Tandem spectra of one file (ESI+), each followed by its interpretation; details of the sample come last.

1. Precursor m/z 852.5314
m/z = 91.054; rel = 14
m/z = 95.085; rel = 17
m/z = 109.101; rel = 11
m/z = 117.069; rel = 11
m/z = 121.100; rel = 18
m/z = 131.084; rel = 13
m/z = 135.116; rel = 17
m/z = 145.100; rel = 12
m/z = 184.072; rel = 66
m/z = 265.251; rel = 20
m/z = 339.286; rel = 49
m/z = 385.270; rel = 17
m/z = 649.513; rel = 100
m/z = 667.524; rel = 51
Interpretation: Ion C46H79NO11P+, likely [M+H]+ of C46H78NO11P; structure open. Estimated probability 0.84. It comes off at 29.2 min.
Assigned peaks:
- 91.054: C7H7+
- 95.085: C7H11+
- 109.101: C8H13+
- 117.069: C9H9+
- 121.100: C9H13+
- 131.084: C10H11+
- 135.116: C10H15+
- 145.100: C11H13+
- 184.072: C5H15NO4P+
- 265.251: C18H33O+
- 339.286: C21H39O3+

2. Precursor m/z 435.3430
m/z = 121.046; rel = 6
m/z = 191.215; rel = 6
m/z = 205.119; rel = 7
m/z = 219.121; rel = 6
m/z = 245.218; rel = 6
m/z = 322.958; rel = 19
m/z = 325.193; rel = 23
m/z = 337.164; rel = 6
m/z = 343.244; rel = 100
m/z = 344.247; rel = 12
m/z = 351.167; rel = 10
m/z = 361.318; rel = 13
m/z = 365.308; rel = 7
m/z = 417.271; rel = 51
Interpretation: Composition C27H47O4+; not identified further. This scan alone may not settle the call. Some main peaks are unassigned, so the spectrum may be mixed. It comes off at 29.3 min.

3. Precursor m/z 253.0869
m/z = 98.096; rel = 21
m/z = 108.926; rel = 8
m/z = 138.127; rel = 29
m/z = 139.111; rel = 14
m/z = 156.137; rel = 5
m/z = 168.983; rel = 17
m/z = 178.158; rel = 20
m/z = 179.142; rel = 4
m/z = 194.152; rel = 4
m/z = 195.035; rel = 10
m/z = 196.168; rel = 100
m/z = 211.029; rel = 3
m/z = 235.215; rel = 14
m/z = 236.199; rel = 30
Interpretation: By mass alone: 139.111 C9H15O+. No formula scored well. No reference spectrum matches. It comes off at 29.3 min.

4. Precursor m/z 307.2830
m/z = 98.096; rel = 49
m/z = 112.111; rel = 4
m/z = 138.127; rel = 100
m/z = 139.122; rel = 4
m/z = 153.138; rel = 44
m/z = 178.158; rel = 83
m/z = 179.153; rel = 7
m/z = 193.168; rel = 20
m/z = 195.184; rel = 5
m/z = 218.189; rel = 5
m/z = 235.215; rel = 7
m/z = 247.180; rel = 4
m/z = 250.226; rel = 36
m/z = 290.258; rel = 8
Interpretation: Tentatively CCC1CC(=NN=C2CC(C)(C)NC(C)(C)C2)CC(C)(C)N1 or a related isomer (C18H34N4, [M+H]+). Estimated probability 0.51. It comes off at 29.5 min.
Assigned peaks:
- 98.096: C6H12N+
- 112.111: C7H14N+
- 138.127: C9H16N+
- 139.122: C8H15N2+
- 153.138: C9H17N2+
- 178.158: C12H20N+
- 179.153: C11H19N2+
- 193.168: C12H21N2+
- 195.184: C12H23N2+
- 218.189: C15H24N+
- 235.215: C15H27N2+
- 250.226: C15H28N3+
- 290.258: C18H32N3+
Ranked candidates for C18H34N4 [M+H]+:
- CC1(C)CC(=NN=C2CC(C)(C)NC(C)(C)C2)CC(C)(C)N1 0.22
- CCC1CC(=NN=C2CC(C)(C)NC(C)(C)C2)CC(C)(C)N1 0.09
- none of these 0.69

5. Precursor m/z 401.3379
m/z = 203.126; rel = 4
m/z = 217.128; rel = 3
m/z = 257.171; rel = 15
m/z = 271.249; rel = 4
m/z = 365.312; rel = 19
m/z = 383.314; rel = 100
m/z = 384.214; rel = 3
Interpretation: Composition C27H45O2+; not identified further. This scan alone may not settle the call. Some main peaks are unassigned, so the spectrum may be mixed. It comes off at 29.9 min.

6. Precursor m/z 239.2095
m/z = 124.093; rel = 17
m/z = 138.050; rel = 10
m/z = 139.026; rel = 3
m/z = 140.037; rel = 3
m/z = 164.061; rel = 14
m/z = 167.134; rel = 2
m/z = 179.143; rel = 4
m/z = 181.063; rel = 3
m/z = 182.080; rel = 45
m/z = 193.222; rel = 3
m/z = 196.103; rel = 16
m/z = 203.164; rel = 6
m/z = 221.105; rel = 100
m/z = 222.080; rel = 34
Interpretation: Composition C14H27N2O+; not identified further. This scan alone may not settle the call. Some main peaks are unassigned, so the spectrum may be mixed. It comes off at 30.2 min.

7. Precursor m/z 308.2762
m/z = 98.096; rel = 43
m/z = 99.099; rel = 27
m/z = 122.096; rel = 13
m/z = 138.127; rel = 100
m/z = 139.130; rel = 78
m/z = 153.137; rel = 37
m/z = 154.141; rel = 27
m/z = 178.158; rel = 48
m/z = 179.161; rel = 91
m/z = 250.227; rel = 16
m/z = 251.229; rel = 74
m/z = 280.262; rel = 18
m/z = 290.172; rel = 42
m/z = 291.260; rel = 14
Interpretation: By mass alone: 98.096 C6H12N+. No formula scored well. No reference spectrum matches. It comes off at 30.5 min.

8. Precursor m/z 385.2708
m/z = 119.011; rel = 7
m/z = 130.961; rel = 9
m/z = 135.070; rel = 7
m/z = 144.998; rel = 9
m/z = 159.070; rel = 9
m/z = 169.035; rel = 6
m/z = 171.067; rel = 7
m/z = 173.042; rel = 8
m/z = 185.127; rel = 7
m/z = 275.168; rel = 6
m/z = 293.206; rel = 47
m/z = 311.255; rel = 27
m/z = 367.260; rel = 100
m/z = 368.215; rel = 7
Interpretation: Composition C25H37O3+; not identified further. This scan alone may not settle the call. Estimated probability 0.96. It comes off at 30.8 min.
Assigned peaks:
- 367.260: C25H35O2+

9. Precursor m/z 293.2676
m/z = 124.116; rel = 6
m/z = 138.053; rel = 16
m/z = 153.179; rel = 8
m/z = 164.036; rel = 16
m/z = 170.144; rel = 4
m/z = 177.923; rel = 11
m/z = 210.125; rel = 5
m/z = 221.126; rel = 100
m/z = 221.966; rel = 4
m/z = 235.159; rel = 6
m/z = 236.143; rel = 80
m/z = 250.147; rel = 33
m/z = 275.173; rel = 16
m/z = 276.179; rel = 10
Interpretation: Composition C17H33N4+; not identified further. This scan alone may not settle the call. Some main peaks are unassigned, so the spectrum may be mixed. It comes off at 30.8 min.

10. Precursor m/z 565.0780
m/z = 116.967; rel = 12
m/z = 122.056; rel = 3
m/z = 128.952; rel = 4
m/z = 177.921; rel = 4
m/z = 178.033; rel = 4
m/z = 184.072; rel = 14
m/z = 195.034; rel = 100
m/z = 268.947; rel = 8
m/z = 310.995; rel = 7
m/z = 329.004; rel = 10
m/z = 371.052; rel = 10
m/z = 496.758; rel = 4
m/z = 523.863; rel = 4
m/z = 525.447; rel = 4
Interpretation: Tentatively dTDP-D-glucose, Cc1cn(C2CC(O)C(COP(=O)(O)OP(=O)(O)OC3OC(CO)C(O)C(O)C3O)O2)c(=O)[nH]c1=O or a related isomer (C16H26N2O16P2, [M+H]+). This scan alone may not settle the call. Estimated probability 0.52. It comes off at 30.9 min.
Assigned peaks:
- 184.072: C5H15NO4P+
- 371.052: C14H17N2O6P2+
Ranked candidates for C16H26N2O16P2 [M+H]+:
- dTDP-D-glucose, Cc1cn(C2CC(O)C(COP(=O)(O)OP(=O)(O)OC3OC(CO)C(O)C(O)C3O)O2)c(=O)[nH]c1=O 0.52
- none of these 0.48

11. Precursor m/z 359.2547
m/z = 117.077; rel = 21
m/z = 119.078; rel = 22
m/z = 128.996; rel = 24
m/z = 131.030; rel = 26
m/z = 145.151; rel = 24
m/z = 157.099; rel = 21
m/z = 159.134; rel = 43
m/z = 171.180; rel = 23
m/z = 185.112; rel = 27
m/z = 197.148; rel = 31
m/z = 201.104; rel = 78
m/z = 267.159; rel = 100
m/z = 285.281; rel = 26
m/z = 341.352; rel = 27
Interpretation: Tentative composition C23H35O3+. Some main peaks are unassigned, so the spectrum may be mixed. It comes off at 31.1 min.

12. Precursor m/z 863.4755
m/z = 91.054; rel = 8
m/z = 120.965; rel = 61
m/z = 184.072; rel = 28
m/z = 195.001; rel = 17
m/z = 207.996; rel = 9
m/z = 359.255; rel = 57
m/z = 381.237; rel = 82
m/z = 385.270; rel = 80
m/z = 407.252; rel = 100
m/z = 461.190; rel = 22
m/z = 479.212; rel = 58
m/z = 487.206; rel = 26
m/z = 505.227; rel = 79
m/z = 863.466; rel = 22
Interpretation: By mass alone: 91.054 C7H7+. No formula scored well. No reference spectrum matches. It comes off at 31.3 min.

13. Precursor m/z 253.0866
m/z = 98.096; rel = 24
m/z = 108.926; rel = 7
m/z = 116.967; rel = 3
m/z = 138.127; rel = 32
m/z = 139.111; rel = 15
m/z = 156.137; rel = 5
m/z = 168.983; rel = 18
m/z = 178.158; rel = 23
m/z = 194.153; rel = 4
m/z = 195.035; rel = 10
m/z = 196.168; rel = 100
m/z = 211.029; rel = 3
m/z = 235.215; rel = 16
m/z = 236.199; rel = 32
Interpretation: By mass alone: 139.111 C9H15O+, 98.096 C6H12N+. No formula scored well. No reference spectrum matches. It comes off at 31.3 min.

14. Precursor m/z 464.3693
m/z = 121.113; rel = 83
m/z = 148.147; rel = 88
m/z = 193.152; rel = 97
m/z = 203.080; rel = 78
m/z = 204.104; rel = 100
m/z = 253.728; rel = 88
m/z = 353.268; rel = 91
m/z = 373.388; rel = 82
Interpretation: Tentative composition C28H50NO4+. It comes off at 31.4 min.

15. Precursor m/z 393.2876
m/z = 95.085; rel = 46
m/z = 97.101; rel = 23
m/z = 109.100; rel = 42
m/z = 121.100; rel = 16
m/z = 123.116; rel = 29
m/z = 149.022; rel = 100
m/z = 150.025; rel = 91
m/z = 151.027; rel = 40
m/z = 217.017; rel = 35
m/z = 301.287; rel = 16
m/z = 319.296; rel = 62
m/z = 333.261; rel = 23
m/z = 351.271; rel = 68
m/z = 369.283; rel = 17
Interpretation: By mass alone: 123.116 C9H15+, 121.100 C9H13+, 109.100 C8H13+, 97.101 C7H13+, 95.085 C7H11+. No formula scored well. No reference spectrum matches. It comes off at 31.4 min.

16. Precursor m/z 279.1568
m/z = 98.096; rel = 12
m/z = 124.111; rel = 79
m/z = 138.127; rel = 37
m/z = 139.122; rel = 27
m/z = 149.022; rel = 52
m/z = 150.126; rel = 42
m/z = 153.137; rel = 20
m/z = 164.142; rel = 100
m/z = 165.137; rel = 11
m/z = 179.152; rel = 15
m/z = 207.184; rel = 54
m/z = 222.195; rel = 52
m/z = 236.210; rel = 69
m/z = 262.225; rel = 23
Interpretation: Tentative composition C16H23O4+. Some main peaks are unassigned, so the spectrum may be mixed. It comes off at 31.4 min.

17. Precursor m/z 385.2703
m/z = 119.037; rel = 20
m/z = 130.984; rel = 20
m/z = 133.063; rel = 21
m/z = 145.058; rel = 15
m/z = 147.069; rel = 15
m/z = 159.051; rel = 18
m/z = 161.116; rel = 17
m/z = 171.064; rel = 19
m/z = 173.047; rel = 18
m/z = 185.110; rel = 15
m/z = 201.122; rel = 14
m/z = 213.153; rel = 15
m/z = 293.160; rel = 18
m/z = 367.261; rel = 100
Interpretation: Tentative composition C25H37O3+. Some main peaks are unassigned, so the spectrum may be mixed. It comes off at 31.8 min.

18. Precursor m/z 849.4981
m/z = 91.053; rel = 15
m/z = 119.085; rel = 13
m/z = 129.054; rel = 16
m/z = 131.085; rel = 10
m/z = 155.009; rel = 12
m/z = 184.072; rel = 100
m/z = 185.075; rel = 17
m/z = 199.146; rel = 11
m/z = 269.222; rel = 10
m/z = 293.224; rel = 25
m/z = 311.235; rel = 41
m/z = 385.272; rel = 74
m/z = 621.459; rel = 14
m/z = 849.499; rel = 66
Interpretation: By mass alone: 131.085 C10H11+, 129.054 C6H9O3+, 119.085 C9H11+, 91.053 C7H7+. No formula scored well. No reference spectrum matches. It comes off at 32.2 min.

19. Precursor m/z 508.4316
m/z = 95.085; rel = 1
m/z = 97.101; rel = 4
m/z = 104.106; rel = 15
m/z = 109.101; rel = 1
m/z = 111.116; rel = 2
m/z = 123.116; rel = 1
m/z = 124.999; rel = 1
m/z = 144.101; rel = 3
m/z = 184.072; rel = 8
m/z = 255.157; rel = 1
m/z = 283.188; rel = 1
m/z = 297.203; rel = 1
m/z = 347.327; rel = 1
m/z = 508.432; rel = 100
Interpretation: By mass alone: 144.101 C7H14NO2+, 123.116 C9H15+, 111.116 C8H15+, 109.101 C8H13+, 104.106 C5H14NO+, 97.101 C7H13+, 95.085 C7H11+. No formula scored well. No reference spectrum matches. It comes off at 32.3 min.

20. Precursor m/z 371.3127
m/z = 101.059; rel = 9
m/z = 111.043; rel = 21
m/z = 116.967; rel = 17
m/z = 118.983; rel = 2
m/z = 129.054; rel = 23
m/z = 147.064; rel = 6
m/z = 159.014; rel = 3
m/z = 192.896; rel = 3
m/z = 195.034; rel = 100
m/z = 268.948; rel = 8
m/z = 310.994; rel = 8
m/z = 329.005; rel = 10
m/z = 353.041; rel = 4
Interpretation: Composition C22H43O4+; not identified further. Some main peaks are unassigned, so the spectrum may be mixed. It comes off at 32.4 min.

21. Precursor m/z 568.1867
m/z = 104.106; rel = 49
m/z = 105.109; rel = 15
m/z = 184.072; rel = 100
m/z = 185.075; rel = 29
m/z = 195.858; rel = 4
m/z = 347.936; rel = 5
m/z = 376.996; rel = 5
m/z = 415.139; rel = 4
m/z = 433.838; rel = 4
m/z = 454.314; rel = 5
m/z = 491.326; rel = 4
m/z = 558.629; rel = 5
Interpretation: By mass alone: 104.106 C5H14NO+. Ranked ion formulas (unconfirmed): C28H30N3O10+ (56% of fragment height). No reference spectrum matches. It comes off at 32.4 min.

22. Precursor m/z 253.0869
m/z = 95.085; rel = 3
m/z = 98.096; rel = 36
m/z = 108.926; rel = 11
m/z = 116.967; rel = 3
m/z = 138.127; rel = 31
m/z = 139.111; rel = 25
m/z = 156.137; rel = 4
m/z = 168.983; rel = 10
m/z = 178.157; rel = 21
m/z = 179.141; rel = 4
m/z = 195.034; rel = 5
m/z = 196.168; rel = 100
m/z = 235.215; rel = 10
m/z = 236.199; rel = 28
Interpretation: By mass alone: 139.111 C9H15O+. No formula scored well. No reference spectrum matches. It comes off at 32.4 min.

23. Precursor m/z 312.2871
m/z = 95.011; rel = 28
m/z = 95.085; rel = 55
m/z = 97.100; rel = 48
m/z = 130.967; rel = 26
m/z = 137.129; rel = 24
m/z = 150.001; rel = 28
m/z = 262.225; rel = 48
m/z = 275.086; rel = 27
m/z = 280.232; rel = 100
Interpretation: Tentative composition C19H38NO2+. It comes off at 32.4 min.

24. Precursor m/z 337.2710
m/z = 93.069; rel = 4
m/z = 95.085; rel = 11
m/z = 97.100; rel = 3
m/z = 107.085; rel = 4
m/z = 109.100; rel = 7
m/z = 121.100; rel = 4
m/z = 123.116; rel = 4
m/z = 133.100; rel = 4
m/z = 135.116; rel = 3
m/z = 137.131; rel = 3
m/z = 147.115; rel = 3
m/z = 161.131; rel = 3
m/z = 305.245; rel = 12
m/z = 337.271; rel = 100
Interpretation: Probably MG 18:2, C21H38O4, as [M+H-H2O]+. Estimated probability 0.71. It comes off at 32.5 min.
Assigned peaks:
- 93.069: C7H9+
- 95.085: C7H11+
- 97.100: C7H13+
- 107.085: C8H11+
- 109.100: C8H13+
- 121.100: C9H13+
- 123.116: C9H15+
- 133.100: C10H13+
- 135.116: C10H15+
- 137.131: C10H17+
- 147.115: C11H15+
- 161.131: C12H17+
- 305.245: C20H33O2+
- 337.271: precursor

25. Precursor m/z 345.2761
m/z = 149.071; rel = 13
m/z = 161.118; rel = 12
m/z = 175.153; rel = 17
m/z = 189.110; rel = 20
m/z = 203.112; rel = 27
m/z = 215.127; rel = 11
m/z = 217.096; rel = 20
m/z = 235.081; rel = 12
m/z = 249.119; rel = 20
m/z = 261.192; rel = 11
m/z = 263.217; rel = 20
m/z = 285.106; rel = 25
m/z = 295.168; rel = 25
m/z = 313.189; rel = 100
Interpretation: Composition C23H37O2+; not identified further. This scan alone may not settle the call. Some main peaks are unassigned, so the spectrum may be mixed. It comes off at 32.5 min.

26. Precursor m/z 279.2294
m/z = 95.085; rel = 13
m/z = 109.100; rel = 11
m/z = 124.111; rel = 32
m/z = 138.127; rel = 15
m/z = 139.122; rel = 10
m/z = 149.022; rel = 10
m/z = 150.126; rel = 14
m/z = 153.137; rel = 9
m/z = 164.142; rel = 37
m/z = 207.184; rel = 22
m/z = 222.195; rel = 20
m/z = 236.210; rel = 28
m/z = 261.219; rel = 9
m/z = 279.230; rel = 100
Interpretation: Tentative composition C18H31O2+. Some main peaks are unassigned, so the spectrum may be mixed. It comes off at 32.8 min.

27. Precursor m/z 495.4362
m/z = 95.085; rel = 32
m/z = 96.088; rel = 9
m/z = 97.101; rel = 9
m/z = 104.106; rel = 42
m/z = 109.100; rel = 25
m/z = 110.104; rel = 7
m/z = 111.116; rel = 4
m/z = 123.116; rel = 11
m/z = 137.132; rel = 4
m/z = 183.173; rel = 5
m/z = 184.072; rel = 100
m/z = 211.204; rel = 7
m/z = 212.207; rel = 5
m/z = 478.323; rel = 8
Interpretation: By mass alone: 123.116 C9H15+, 109.100 C8H13+, 104.106 C5H14NO+, 97.101 C7H13+, 95.085 C7H11+. No formula scored well. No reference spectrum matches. It comes off at 32.9 min.

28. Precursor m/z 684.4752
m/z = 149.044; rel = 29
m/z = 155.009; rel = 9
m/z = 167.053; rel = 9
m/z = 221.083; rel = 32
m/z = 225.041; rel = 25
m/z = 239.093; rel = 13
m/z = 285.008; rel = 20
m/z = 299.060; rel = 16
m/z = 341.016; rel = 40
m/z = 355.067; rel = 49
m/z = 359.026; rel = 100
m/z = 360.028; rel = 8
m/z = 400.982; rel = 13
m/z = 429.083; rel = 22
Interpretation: Reads as siloxane background ion. Estimated probability 0.95. It comes off at 33.0 min.

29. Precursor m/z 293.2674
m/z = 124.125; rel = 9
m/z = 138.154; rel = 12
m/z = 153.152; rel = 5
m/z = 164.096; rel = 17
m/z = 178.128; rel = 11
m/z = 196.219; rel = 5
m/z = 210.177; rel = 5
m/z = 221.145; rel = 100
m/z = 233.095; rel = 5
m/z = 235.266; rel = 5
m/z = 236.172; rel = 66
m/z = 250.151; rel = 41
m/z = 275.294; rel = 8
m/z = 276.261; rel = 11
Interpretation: Composition C17H33N4+; not identified further. This scan alone may not settle the call. Some main peaks are unassigned, so the spectrum may be mixed. It comes off at 33.0 min.

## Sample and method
Source: Mus musculus
Preparation in this study: Modified Folch chloroform-methanol-water extraction; lipid layer in methanol; nanoUPLC HSS T3 column, 90 min gradient; Velos Orbitrap, HCD and CID, positive mode.
Run details: method: LC-MS/MS lipidomics, HSS T3 column, Velos Orbitrap, positive mode; material: lung; strain: C57BL/6J
Title: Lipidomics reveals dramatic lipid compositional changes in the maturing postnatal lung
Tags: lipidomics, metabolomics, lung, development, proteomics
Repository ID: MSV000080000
